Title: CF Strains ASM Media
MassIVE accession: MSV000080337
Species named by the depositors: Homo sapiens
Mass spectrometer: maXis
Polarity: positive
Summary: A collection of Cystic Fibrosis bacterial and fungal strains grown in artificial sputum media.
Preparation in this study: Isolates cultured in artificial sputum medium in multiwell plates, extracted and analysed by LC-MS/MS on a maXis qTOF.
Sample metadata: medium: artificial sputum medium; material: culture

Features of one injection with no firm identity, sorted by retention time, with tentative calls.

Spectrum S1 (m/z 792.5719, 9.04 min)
strong (>30%): 184.0733 [C5H15NO4P+]
medium (5-30%): 104.1084 [C5H14NO+] 142.9327 173.1145 184.1091 [C6H19NO3P+] 185.0771 187.0881 352.2746 433.3787 [C25H54O3P+] 511.3958 [C30H55O6+] 551.4908 602.4399 [C29H65NO9P+ (C13H18O lost)] 606.5442 [C38H72NO4+ (C4H11O6P lost)] 788.6117 789.6182
weak (<5%): 117.0871 164.9304 776.5159
Interpretation: Best ion formula, uncertain: C42H83NO10P+. Confidence 0.54.

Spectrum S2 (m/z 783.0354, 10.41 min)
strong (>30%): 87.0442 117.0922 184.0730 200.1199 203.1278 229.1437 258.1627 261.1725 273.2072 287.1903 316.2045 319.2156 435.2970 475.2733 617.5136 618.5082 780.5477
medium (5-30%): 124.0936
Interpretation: Fragments with one fitting formula: 117.0922 C6H13O2+, 87.0442 C4H7O2+. Formula: undetermined. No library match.

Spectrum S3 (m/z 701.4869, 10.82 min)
strong (>30%): 184.0734 [C5H15NO4P+]
medium (5-30%): 86.0962 [C5H12N+] 185.0819 [C9H13O4+] 203.1189 244.1659 267.2666 [C18H35O+] 272.2619 291.2043 314.2592 328.3004 [C23H38N+] 415.2607 [C22H40O5P+] 446.2731 447.3277 505.3535 543.4123 [C26H60N2O7P+ (C11H10O lost)] 564.4925 583.3317 643.5317
Interpretation: Best ion formula, uncertain: C37H70N2O8P+.

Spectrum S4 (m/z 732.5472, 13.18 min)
strong (>30%): 184.0733 [C5H15NO4P+] 591.5350 [C38H71O4+ (C2H8NO4P lost)]
medium (5-30%): 85.0993 86.0961 [C5H12N+] 117.0956 121.1527 179.1795 [C13H23+] 184.1117 [C13H14N+] 226.9493 239.2425 284.9218 577.5359 578.9221 590.5334 591.6130 592.5333 [C37H70NO4+ (C3H9O4P lost)] 593.5541 [C38H73O4+ (C2H6NO4P lost)] 702.0224
Interpretation: The ion is C40H79NO8P+. This scan alone may not settle the call. Confidence 0.94.
